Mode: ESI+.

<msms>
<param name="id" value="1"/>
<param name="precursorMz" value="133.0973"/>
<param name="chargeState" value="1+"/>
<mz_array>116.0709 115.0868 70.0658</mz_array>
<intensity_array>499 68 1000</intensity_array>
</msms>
Likely Ornithine, NCCCC(N)C(=O)O (C5H12N2O2, [M+H]+). Likely class: Carboxylic acids and derivatives. (p = 0.83). RT = 17.2 min Energy setting: 30.
Annotated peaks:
- 70.0658: C4H8N+ loss of CH5NO2
- 115.0868: C5H11N2O+ loss of H2O
- 116.0709: C5H10NO2+ loss of NH3
Structure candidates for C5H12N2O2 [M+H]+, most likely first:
- Ornithine, NCCCC(N)C(=O)O: 0.83
- other: 0.17

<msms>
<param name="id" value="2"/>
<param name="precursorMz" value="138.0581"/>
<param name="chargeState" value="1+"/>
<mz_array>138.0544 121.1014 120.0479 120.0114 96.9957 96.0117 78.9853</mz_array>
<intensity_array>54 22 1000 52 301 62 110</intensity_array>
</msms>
Neutral losses: H2O to 120.0479, C3H9N to 78.9853. RT = 17.2 min Energy setting: 30.

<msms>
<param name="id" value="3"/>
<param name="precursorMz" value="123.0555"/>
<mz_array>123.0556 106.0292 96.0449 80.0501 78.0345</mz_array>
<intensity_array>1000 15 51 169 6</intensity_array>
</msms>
[M+H]+ of C6H6N2O; best candidate, uncertain: Nicotinamide, NC(=O)c1cccnc1. Likely class: Pyridines and derivatives. (p = 0.64). RT = 17.3 min Energy setting: 30.
Annotated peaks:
- 80.0501: C5H6N+ loss of HNCO
- 96.0449: C5H6NO+ loss of HCN
- 106.0292: C6H4NO+ loss of NH3
- 123.0556: precursor
Structure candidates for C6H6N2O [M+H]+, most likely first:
- Nicotinamide, NC(=O)c1cccnc1: 0.64
- other: 0.36

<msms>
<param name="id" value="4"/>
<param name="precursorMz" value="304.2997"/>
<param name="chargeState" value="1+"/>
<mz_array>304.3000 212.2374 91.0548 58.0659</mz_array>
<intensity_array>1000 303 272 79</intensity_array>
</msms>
Tentatively Benzododecinium, CCCCCCCCCCCC[N+](C)(C)Cc1ccccc1 or a related isomer (C21H38N, [M]+). Likely class: Benzene and substituted derivatives. (p = 0.53). RT = 17.3 min Energy setting: 30.
Annotated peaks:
- 58.0659: C3H8N+
- 91.0548: C7H7+
- 212.2374: C14H30N+ loss of C7H8
- 304.3000: precursor
Structure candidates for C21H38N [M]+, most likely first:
- Benzododecinium, CCCCCCCCCCCC[N+](C)(C)Cc1ccccc1: 0.53
- other: 0.47

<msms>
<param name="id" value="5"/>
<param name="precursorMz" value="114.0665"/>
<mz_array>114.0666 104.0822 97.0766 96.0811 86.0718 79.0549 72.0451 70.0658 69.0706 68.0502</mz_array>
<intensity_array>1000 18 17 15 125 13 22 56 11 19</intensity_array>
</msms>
Tentatively Creatinine, CN1CC(=O)NC1=N or a related isomer (C4H7N3O, [M+H]+). Likely class: Carboxylic acids and derivatives. (p = 0.53). RT = 17.3 min Energy setting: 30.
Annotated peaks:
- 72.0451: C3H6NO+ loss of CH2N2
- 86.0718: C3H8N3+ loss of CO
- 114.0666: precursor
Structure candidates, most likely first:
- Creatinine, CN1CC(=O)NC1=N as [M+H]+: 0.37
- Creatine, CN(CC(=O)O)C(=N)N as [M+H-H2O]+: 0.07
- other: 0.56

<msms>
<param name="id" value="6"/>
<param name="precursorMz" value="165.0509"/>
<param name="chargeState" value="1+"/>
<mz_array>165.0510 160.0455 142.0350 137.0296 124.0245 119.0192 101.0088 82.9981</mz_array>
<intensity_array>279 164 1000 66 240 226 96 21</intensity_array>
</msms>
Likely magnesium adduct ion: MgC6H9N2O2+. (p = 0.94). RT = 17.2 min Energy setting: 30.

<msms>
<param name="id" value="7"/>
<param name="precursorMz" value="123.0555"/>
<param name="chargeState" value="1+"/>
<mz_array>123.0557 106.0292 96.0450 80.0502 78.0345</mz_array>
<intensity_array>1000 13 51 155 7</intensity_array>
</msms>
[M+H]+ of C6H6N2O; best candidate, uncertain: Nicotinamide, NC(=O)c1cccnc1. Likely class: Pyridines and derivatives. (p = 0.65). RT = 17.3 min Energy setting: 30.
Annotated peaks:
- 78.0345: C5H4N+ loss of CH3NO
- 80.0502: C5H6N+ loss of HNCO
- 96.0450: C5H6NO+ loss of HCN
- 106.0292: C6H4NO+ loss of NH3
- 123.0557: precursor
Structure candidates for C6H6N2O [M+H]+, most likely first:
- Nicotinamide, NC(=O)c1cccnc1: 0.65
- other: 0.35

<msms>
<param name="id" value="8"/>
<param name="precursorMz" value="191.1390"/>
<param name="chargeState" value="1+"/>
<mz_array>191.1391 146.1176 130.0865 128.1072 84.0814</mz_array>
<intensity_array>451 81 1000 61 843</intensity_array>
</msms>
Likely 2-amino-6-(2-hydroxyethylamino)hexanoic acid, NC(CCCCNCCO)C(=O)O (C8H18N2O3, [M+H]+). Likely class: Carboxylic acids and derivatives. (p = 0.74). RT = 17.2 min Energy setting: 30.
Annotated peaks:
- 84.0814: C5H10N+
- 128.1072: C7H14NO+ loss of CH5NO2
- 130.0865: C6H12NO2+ (*CCCCC(N)C(=O)O)
- 146.1176: C7H16NO2+ loss of CH3NO
- 191.1391: precursor
Structure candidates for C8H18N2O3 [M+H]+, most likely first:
- 2-amino-6-(2-hydroxyethylamino)hexanoic acid, NC(CCCCNCCO)C(=O)O: 0.74
- other: 0.26

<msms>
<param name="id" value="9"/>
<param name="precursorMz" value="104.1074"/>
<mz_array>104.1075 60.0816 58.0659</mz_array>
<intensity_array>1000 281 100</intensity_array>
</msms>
Tentative composition C5H14NO+. (p = 0.56). RT = 17.3 min Energy setting: 30.
Annotated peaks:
- 58.0659: C3H8N+ loss of C2H6O
- 60.0816: C3H10N+ loss of C2H4O
- 104.1075: precursor

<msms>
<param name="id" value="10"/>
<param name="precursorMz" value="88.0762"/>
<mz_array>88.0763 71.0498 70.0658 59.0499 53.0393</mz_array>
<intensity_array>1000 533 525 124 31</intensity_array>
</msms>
C4H10NO+; most likely C4H9NO as [M+H]+. No structure assigned. (p = 0.86). RT = 17.3 min Energy setting: 30.
Annotated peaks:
- 53.0393: C4H5+ loss of H2O + NH3
- 59.0499: C3H7O+ loss of CH3N
- 70.0658: C4H8N+ loss of H2O
- 71.0498: C4H7O+ loss of NH3
- 88.0763: precursor
Structure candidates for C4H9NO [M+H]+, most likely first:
- 3-aminobut-3-en-2-ol, C=C(N)C(C)O: 0.12
- 1-aminobut-3-en-1-ol, C=CCC(N)O: 0.04
- 2-methylazetidin-2-ol, CC1(O)CCN1: 0.04
- other: 0.80

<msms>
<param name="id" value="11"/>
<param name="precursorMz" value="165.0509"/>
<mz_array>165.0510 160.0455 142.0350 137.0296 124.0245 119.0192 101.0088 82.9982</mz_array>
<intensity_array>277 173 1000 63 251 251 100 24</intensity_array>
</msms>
Likely magnesium adduct ion: MgC6H9N2O2+. (p = 0.94). RT = 17.3 min Energy setting: 30.

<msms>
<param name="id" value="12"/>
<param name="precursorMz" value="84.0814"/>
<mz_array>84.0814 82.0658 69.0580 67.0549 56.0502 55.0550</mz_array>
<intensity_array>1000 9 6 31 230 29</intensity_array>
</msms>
Neutral losses: NH3 to 67.0549, C2H4 to 56.0502. RT = 17.2 min Energy setting: 30.

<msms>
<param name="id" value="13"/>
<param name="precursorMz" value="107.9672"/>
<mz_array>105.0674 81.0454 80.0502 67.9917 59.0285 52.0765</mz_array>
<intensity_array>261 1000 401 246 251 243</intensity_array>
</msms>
Not annotated. RT = 17.3 min Energy setting: 30.

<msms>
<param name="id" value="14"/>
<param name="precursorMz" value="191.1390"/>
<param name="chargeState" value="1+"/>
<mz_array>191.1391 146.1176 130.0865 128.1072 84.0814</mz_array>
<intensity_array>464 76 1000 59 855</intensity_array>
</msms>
Likely 2-amino-6-(2-hydroxyethylamino)hexanoic acid, NC(CCCCNCCO)C(=O)O (C8H18N2O3, [M+H]+). Likely class: Carboxylic acids and derivatives. (p = 0.74). RT = 17.2 min Energy setting: 30.
Annotated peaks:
- 84.0814: C5H10N+
- 128.1072: C7H14NO+ loss of CH5NO2
- 130.0865: C6H12NO2+ (*CCCCC(N)C(=O)O)
- 146.1176: C7H16NO2+ loss of CH3NO
- 191.1391: precursor
Structure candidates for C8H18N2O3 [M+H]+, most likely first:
- 2-amino-6-(2-hydroxyethylamino)hexanoic acid, NC(CCCCNCCO)C(=O)O: 0.74
- other: 0.26

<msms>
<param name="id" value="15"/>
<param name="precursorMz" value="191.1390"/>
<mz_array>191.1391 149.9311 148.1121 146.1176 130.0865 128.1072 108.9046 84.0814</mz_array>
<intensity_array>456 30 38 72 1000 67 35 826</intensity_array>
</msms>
Likely 2-amino-6-(2-hydroxyethylamino)hexanoic acid, NC(CCCCNCCO)C(=O)O (C8H18N2O3, [M+H]+). Likely class: Carboxylic acids and derivatives. (p = 0.74). RT = 17.3 min Energy setting: 30.
Annotated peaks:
- 84.0814: C5H10N+
- 128.1072: C7H14NO+ loss of CH5NO2
- 130.0865: C6H12NO2+ (*CCCCC(N)C(=O)O)
- 146.1176: C7H16NO2+ loss of CH3NO
- 191.1391: precursor
Structure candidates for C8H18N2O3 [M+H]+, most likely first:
- 2-amino-6-(2-hydroxyethylamino)hexanoic acid, NC(CCCCNCCO)C(=O)O: 0.74
- other: 0.26

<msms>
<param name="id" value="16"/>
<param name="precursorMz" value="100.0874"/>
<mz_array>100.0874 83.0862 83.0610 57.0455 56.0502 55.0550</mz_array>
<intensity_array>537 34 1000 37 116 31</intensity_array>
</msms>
C4H10N3+; most likely C4H9N3 as [M+H]+. No structure assigned. (p = 0.80). RT = 17.2 min Energy setting: 30.
Annotated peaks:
- 56.0502: C3H6N+ loss of CH4N2
- 83.0610: C4H7N2+ loss of NH3
- 100.0874: precursor

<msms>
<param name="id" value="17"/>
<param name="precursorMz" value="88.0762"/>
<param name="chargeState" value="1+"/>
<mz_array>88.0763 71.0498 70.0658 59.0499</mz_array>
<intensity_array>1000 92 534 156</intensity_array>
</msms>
C4H10NO+; most likely C4H9NO as [M+H]+. No structure assigned. (p = 0.87). RT = 17.2 min Energy setting: 30.
Annotated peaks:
- 59.0499: C3H7O+ loss of CH3N
- 70.0658: C4H8N+ loss of H2O
- 71.0498: C4H7O+ loss of NH3
- 88.0763: precursor
Structure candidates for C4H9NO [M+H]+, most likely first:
- 3-aminobut-3-en-2-ol, C=C(N)C(C)O: 0.12
- 1-aminobut-3-en-1-ol, C=CCC(N)O: 0.04
- 2-methylazetidin-2-ol, CC1(O)CCN1: 0.04
- other: 0.80

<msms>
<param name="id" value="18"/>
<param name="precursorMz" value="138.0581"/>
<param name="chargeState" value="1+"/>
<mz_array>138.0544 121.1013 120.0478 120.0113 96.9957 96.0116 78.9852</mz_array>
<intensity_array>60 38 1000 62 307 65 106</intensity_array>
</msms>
Neutral losses: H2O to 120.0478, C3H9N to 78.9852. RT = 17.3 min Energy setting: 30.

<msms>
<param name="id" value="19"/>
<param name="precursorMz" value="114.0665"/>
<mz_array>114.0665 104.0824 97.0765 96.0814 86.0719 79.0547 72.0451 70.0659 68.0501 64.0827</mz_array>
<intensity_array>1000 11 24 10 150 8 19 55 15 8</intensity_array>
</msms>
Tentatively Creatinine, CN1CC(=O)NC1=N or a related isomer (C4H7N3O, [M+H]+). (p = 0.53). RT = 17.3 min Energy setting: 30.
Annotated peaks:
- 72.0451: C3H6NO+ loss of CH2N2
- 86.0719: C3H8N3+ loss of CO
- 114.0665: precursor
Structure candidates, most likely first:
- Creatinine, CN1CC(=O)NC1=N as [M+H]+: 0.37
- Creatine, CN(CC(=O)O)C(=N)N as [M+H-H2O]+: 0.07
- other: 0.56

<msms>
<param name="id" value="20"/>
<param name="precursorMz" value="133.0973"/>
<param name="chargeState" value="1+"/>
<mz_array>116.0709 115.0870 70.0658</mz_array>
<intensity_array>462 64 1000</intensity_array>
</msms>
Likely Ornithine, NCCCC(N)C(=O)O (C5H12N2O2, [M+H]+). Likely class: Carboxylic acids and derivatives. (p = 0.83). RT = 17.3 min Energy setting: 30.
Annotated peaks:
- 70.0658: C4H8N+ loss of CH5NO2
- 115.0870: C5H11N2O+ loss of H2O
- 116.0709: C5H10NO2+ loss of NH3
Structure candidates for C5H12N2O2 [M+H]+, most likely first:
- Ornithine, NCCCC(N)C(=O)O: 0.83
- other: 0.17

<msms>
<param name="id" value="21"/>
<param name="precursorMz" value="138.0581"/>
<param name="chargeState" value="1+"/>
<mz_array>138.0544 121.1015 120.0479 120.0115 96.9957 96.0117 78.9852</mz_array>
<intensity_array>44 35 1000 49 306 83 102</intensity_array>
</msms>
Neutral losses: H2O to 120.0479, C3H9N to 78.9852. RT = 17.4 min Energy setting: 30.

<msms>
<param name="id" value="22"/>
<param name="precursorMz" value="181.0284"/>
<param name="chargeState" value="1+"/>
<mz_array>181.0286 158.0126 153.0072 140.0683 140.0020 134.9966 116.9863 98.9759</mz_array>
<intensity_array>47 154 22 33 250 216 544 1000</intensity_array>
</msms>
Likely calcium adduct ion: CaC6H9N2O2+. (p = 0.89). RT = 17.3 min Energy setting: 30.

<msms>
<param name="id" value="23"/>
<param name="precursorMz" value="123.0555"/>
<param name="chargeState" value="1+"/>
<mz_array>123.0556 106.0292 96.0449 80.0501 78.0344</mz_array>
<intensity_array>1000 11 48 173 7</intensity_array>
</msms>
[M+H]+ of C6H6N2O; best candidate, uncertain: Nicotinamide, NC(=O)c1cccnc1. Likely class: Pyridines and derivatives. (p = 0.65). RT = 17.2 min Energy setting: 30.
Annotated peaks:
- 78.0344: C5H4N+ loss of CH3NO
- 80.0501: C5H6N+ loss of HNCO
- 96.0449: C5H6NO+ loss of HCN
- 106.0292: C6H4NO+ loss of NH3
- 123.0556: precursor
Structure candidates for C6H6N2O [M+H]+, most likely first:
- Nicotinamide, NC(=O)c1cccnc1: 0.65
- other: 0.35

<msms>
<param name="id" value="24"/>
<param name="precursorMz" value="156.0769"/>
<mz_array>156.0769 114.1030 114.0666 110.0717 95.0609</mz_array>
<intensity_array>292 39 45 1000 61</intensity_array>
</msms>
Likely histidine, NC(Cc1c[nH]cn1)C(=O)O (C6H9N3O2, [M+H]+). Likely class: Carboxylic acids and derivatives. (p = 0.90). RT = 17.2 min Energy setting: 30.
Annotated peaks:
- 95.0609: C5H7N2+ loss of CH3NO2
- 110.0717: C5H8N3+ histidine immonium
- 114.0666: C4H8N3O+ loss of C2H2O
- 156.0769: precursor
Structure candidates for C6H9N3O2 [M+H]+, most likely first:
- histidine, NC(Cc1c[nH]cn1)C(=O)O: 0.90
- other: 0.10

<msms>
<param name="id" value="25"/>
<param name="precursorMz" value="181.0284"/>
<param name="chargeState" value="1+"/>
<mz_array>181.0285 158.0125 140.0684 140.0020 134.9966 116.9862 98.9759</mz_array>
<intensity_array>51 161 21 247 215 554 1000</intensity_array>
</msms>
Likely calcium adduct ion: CaC6H9N2O2+. (p = 0.89). RT = 17.2 min Energy setting: 30.

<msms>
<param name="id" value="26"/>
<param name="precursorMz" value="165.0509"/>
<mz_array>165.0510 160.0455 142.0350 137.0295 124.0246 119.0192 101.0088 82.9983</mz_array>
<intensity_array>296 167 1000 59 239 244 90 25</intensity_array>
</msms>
Likely magnesium adduct ion: MgC6H9N2O2+. (p = 0.94). RT = 17.4 min Energy setting: 30.

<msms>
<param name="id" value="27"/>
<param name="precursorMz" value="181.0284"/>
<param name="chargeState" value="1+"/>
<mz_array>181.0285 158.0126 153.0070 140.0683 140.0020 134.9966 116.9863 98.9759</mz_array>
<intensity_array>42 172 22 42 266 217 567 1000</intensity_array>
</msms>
Likely calcium adduct ion: CaC6H9N2O2+. (p = 0.89). RT = 17.3 min Energy setting: 30.

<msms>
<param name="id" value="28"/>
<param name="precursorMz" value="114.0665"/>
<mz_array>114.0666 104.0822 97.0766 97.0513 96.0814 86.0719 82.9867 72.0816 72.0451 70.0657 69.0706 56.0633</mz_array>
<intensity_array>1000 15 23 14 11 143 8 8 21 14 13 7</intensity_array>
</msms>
Tentatively Creatinine, CN1CC(=O)NC1=N or a related isomer (C4H7N3O, [M+H]+). Likely class: Carboxylic acids and derivatives. (p = 0.53). RT = 17.2 min Energy setting: 30.
Annotated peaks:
- 72.0451: C3H6NO+ loss of CH2N2
- 86.0719: C3H8N3+ loss of CO
- 114.0666: precursor
Structure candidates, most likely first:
- Creatinine, CN1CC(=O)NC1=N as [M+H]+: 0.38
- Creatine, CN(CC(=O)O)C(=N)N as [M+H-H2O]+: 0.07
- other: 0.55

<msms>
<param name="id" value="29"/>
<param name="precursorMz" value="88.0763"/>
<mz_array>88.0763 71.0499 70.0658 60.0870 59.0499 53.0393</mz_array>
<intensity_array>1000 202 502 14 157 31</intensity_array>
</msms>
C4H10NO+; most likely C4H9NO as [M+H]+. No structure assigned. (p = 0.87). RT = 17.3 min Energy setting: 30.
Annotated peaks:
- 53.0393: C4H5+ loss of H2O + NH3
- 59.0499: C3H7O+ loss of CH3N
- 70.0658: C4H8N+ loss of H2O
- 71.0499: C4H7O+ loss of NH3
- 88.0763: precursor
Structure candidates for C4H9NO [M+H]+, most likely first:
- 3-aminobut-3-en-2-ol, C=C(N)C(C)O: 0.12
- 1-aminobut-3-en-1-ol, C=CCC(N)O: 0.04
- 2-methylazetidin-2-ol, CC1(O)CCN1: 0.04
- other: 0.80

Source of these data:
Organism: Mus musculus
Mass spectrometer: Thermo Q Exactive HF-X Orbitrap
Method: HILIC positive mode
Genotype: hepatic Pptc7 knockout
Extract: acetonitrile/methanol/water 4/4/2
Treatment: fasting 18 h
Material: Liver
Dataset: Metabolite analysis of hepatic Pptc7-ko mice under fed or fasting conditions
